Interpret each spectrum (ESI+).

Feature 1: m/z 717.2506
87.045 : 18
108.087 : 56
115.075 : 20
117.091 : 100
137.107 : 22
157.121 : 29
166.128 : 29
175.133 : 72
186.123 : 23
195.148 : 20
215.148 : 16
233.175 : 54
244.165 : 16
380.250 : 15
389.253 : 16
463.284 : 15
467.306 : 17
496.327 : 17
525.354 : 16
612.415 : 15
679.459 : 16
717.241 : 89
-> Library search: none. Formula: undetermined. By mass alone: 137.107 C8H13N2+. Elutes at 6.5 min.

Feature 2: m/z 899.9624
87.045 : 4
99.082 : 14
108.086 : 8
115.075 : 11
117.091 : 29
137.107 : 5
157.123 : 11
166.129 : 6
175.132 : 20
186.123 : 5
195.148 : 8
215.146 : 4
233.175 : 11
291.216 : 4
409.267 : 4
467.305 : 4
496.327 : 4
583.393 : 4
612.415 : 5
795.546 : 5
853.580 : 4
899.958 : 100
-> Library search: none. Formula: undetermined. By mass alone: 137.107 C8H13N2+, 87.045 C4H7O2+. Elutes at 6.6 min.

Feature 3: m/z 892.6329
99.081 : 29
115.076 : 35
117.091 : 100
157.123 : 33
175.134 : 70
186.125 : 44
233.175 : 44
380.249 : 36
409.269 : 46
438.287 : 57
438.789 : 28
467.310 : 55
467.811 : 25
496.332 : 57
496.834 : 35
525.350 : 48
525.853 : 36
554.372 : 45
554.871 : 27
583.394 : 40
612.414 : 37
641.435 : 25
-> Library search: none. Formula: undetermined. By mass alone: 115.076 C6H11O2+, 99.081 C6H11O+. Elutes at 6.6 min.

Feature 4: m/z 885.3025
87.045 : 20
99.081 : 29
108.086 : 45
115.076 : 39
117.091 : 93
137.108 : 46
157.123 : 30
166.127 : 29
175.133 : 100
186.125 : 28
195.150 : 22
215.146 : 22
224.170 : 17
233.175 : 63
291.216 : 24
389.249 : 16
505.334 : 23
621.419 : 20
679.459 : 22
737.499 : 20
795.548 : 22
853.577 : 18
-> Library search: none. Formula: undetermined. By mass alone: 137.108 C8H13N2+, 115.076 C6H11O2+, 99.081 C6H11O+, 87.045 C4H7O2+. Elutes at 6.7 min.

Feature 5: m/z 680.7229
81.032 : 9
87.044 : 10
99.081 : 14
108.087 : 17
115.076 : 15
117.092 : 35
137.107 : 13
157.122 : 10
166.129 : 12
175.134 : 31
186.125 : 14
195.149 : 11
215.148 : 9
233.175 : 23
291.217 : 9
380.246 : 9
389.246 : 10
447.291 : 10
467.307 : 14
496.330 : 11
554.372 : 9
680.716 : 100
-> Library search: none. Formula: undetermined. By mass alone: 137.107 C8H13N2+, 117.092 C6H13O2+, 115.076 C6H11O2+, 99.081 C6H11O+, 87.044 C4H7O2+. Elutes at 6.7 min.

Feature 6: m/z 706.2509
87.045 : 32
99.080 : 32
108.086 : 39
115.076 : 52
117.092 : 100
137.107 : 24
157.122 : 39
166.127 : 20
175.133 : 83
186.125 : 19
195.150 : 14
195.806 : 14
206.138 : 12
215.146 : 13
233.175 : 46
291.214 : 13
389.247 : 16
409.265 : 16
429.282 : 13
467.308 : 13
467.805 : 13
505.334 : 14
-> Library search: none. Formula: undetermined. By mass alone: 117.092 C6H13O2+, 115.076 C6H11O2+. Elutes at 6.7 min.

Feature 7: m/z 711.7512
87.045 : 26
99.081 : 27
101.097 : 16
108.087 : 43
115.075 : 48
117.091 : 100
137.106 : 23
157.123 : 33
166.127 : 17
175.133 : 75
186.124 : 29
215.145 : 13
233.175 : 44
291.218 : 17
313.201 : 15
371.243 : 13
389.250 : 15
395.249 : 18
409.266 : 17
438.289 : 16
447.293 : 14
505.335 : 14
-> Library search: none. Formula: undetermined. By mass alone: 99.081 C6H11O+, 87.045 C4H7O2+. Elutes at 6.7 min.

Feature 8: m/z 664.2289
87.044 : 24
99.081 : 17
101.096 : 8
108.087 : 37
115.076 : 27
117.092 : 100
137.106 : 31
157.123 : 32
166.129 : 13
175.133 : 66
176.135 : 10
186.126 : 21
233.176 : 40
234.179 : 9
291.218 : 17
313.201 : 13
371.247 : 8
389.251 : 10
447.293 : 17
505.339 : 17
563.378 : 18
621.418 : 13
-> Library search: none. Formula: undetermined. By mass alone: 117.092 C6H13O2+, 99.081 C6H11O+, 87.044 C4H7O2+. Elutes at 6.7 min.

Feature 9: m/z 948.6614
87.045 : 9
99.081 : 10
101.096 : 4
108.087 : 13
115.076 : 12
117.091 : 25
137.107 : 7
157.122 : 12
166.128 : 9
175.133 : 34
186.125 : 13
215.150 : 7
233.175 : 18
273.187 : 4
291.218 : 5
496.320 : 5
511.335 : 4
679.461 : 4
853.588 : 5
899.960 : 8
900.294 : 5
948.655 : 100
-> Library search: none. Formula: undetermined. By mass alone: 115.076 C6H11O2+, 101.096 C6H13O+, 99.081 C6H11O+, 87.045 C4H7O2+. Elutes at 6.8 min.

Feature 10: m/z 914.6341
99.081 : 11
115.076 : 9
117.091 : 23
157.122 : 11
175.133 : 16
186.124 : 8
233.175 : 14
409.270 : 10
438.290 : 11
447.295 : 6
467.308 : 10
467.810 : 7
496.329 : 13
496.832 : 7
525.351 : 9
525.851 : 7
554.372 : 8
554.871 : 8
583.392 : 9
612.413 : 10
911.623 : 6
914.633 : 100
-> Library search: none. Formula: undetermined. By mass alone: 115.076 C6H11O2+, 99.081 C6H11O+. Elutes at 6.9 min.

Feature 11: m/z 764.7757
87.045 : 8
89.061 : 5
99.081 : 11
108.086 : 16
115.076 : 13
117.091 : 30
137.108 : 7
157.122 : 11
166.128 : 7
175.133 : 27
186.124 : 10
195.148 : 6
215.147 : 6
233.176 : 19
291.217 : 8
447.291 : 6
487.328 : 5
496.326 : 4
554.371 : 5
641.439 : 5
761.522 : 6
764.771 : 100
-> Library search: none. Formula: undetermined. By mass alone: 137.108 C8H13N2+, 117.091 C6H13O2+, 115.076 C6H11O2+, 87.045 C4H7O2+. Elutes at 6.9 min.

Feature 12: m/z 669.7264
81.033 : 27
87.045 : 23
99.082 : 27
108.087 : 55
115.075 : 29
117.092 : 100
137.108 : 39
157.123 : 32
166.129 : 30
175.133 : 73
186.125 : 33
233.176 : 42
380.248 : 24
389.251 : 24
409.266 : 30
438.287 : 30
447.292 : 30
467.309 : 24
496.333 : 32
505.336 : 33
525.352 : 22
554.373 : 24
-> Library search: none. Formula: undetermined. By mass alone: 137.108 C8H13N2+, 117.092 C6H13O2+, 99.082 C6H11O+, 87.045 C4H7O2+. Elutes at 7.0 min.

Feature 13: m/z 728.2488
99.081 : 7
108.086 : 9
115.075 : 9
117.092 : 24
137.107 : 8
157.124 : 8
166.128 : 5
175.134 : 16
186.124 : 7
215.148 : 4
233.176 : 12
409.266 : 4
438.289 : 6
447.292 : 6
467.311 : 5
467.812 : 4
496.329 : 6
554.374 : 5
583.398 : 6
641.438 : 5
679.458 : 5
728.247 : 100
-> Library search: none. Formula: undetermined. By mass alone: 117.092 C6H13O2+, 99.081 C6H11O+. Elutes at 7.0 min.

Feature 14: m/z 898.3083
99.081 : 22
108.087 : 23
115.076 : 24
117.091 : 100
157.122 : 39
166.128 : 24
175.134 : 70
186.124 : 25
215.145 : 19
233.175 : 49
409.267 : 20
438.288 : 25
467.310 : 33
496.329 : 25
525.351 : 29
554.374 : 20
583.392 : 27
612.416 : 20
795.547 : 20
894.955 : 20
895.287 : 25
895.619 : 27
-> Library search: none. Formula: undetermined. By mass alone: 115.076 C6H11O2+, 99.081 C6H11O+. Elutes at 7.0 min.

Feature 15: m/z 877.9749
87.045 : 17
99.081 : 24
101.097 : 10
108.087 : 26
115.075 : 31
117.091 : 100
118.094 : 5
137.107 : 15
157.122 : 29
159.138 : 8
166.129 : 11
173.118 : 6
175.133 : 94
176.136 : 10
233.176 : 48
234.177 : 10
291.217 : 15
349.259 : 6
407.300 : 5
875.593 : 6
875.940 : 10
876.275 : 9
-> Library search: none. Formula: undetermined. By mass alone: 173.118 C9H17O3+, 137.107 C8H13N2+, 101.097 C6H13O+, 99.081 C6H11O+, 87.045 C4H7O2+. Elutes at 7.0 min.

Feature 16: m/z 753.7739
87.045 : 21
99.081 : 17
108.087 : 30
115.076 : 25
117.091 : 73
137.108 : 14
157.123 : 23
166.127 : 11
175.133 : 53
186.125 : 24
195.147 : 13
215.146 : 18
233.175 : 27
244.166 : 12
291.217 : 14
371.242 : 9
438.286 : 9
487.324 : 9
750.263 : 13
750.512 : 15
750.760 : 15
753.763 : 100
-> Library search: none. Formula: undetermined. By mass alone: 137.108 C8H13N2+, 115.076 C6H11O2+, 99.081 C6H11O+, 87.045 C4H7O2+. Elutes at 7.1 min.

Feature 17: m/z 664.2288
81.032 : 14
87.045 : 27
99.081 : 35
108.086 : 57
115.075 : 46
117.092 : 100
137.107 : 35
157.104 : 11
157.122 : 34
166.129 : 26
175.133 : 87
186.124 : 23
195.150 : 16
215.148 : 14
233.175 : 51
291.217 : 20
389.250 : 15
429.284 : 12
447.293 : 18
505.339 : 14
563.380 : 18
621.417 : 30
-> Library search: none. Formula: undetermined. By mass alone: 117.092 C6H13O2+, 99.081 C6H11O+. Elutes at 7.1 min.

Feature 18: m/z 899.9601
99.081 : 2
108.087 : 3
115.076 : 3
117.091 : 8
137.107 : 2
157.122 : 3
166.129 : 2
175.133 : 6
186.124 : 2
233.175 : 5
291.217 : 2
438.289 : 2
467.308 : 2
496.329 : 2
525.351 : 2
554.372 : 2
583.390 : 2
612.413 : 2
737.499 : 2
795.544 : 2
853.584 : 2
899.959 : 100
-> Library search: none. Formula: undetermined. By mass alone: 137.107 C8H13N2+. Elutes at 7.2 min.

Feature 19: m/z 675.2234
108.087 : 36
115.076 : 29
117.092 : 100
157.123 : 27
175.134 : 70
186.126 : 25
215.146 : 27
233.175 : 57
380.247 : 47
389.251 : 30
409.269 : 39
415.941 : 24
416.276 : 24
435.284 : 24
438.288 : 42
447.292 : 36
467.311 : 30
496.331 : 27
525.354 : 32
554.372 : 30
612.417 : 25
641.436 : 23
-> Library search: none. Formula: undetermined. By mass alone: 117.092 C6H13O2+, 115.076 C6H11O2+. Elutes at 7.2 min.

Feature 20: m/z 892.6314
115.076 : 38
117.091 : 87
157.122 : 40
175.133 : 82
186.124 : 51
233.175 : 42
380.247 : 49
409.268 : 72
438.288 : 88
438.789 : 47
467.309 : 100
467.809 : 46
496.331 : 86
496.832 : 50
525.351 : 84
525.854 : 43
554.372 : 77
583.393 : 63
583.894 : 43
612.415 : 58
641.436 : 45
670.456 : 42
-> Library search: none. Formula: undetermined. By mass alone: 115.076 C6H11O2+. Elutes at 7.2 min.

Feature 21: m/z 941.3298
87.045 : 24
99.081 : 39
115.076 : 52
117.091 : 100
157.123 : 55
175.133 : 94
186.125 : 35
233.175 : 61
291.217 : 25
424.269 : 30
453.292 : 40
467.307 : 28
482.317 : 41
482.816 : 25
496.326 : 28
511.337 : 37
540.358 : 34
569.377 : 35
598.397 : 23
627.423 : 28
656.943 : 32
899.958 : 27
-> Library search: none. Formula: undetermined. By mass alone: 115.076 C6H11O2+. Elutes at 7.3 min.

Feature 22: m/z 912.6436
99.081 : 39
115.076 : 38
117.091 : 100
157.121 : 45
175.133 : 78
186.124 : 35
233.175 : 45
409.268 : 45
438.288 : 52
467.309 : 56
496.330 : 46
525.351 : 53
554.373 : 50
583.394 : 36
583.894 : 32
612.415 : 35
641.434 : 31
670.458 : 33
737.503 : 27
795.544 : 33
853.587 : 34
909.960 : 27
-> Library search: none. Formula: undetermined. By mass alone: 115.076 C6H11O2+, 99.081 C6H11O+. Elutes at 7.4 min.

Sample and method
Mass spectrometer: impact HD
Study design: An Akkermansia muciniphila biosynthetic gene cluster cloned in a vector (pCap05) was expressed in E. coli BL21. Extracts of BL21 cultures carrying the vector are compared with other cultures, the native Akkermansia, and media blanks to find the cluster's products.
Run type: blank
Study: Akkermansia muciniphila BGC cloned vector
